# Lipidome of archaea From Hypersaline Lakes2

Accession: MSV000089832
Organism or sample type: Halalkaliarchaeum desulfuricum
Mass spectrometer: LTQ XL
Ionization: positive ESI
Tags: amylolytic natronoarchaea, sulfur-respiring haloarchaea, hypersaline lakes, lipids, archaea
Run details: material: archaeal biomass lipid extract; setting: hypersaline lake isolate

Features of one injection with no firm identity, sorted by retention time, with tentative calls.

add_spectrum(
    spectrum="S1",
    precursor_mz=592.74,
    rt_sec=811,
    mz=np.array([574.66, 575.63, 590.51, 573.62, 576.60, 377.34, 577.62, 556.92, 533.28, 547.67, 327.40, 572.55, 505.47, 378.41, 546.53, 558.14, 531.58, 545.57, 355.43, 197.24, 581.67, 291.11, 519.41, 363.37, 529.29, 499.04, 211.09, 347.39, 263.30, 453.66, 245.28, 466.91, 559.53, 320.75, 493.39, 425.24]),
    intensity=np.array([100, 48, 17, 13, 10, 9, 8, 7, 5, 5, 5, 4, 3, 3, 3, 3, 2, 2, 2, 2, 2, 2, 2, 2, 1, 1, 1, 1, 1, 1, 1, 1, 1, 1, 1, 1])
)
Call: Likely inorganic or metal-containing ion.

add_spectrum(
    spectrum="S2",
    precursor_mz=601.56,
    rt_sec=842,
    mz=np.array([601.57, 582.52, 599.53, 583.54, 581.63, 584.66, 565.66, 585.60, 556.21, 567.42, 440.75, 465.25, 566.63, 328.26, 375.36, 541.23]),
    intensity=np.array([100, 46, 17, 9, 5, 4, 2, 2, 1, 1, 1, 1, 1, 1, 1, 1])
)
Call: Likely inorganic or metal-containing ion.

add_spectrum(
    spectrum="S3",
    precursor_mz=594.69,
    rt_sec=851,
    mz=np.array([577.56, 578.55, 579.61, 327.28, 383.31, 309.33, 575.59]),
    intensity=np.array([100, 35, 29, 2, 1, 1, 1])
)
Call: Likely inorganic or metal-containing ion.

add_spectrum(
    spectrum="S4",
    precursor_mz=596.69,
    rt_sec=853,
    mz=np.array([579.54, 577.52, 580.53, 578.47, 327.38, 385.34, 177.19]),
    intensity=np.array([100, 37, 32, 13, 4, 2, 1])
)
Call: Likely inorganic or metal-containing ion.

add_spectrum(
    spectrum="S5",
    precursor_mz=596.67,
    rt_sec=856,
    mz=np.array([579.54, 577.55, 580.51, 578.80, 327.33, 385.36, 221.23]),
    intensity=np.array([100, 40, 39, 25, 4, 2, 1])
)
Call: Likely inorganic or metal-containing ion.

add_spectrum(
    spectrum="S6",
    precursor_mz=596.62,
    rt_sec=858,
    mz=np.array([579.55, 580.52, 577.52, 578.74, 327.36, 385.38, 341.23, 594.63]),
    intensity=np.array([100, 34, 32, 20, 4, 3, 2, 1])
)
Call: Likely inorganic or metal-containing ion.

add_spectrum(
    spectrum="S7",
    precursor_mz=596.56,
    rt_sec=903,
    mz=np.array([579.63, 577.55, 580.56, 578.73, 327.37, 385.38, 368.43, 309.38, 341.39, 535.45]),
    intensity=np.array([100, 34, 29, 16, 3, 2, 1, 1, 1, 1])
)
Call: Likely inorganic or metal-containing ion.

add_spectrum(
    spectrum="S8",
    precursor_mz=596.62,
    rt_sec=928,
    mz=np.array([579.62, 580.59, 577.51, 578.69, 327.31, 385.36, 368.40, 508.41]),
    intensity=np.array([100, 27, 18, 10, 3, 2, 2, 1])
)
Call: Likely inorganic or metal-containing ion.

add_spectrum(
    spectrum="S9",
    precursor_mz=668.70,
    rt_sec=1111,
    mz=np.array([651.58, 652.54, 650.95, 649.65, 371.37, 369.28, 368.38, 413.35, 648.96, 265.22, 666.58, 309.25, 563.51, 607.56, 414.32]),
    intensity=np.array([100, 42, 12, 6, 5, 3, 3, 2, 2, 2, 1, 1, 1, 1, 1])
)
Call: Likely inorganic or metal-containing ion.

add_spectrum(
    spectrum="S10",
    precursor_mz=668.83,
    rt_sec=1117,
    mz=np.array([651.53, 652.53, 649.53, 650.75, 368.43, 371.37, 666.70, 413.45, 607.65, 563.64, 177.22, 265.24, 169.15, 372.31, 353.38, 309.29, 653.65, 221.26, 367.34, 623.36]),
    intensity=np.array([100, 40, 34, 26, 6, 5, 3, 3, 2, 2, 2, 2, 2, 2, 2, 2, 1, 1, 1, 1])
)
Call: Likely inorganic or metal-containing ion.

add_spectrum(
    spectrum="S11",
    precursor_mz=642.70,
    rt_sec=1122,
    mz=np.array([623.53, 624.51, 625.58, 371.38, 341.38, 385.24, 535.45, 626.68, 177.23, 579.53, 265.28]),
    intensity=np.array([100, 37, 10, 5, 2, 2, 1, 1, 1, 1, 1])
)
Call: Likely inorganic or metal-containing ion.

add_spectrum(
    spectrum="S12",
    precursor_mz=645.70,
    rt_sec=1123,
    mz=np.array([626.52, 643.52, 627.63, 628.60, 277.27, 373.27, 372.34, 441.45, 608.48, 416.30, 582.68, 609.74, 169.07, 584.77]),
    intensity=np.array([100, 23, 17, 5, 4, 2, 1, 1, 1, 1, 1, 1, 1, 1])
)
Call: Likely inorganic or metal-containing ion.

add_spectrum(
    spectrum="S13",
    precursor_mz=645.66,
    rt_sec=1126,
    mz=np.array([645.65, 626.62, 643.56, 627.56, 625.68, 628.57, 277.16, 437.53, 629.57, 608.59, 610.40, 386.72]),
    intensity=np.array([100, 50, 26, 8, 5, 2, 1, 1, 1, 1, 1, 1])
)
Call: Likely inorganic or metal-containing ion.

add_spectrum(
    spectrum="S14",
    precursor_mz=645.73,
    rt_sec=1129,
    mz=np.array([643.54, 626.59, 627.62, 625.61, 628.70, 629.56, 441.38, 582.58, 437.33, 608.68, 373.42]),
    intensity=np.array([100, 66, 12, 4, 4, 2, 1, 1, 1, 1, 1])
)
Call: Likely inorganic or metal-containing ion.

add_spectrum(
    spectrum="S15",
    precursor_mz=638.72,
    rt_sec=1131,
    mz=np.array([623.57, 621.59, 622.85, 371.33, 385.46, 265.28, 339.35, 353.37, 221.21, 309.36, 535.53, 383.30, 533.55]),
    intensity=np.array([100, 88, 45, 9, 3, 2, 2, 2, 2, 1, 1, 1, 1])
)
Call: Likely inorganic or metal-containing ion.

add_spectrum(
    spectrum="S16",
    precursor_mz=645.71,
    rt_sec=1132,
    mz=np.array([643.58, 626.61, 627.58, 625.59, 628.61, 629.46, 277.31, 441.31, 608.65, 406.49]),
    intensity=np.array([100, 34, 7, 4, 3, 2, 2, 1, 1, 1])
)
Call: Likely inorganic or metal-containing ion.
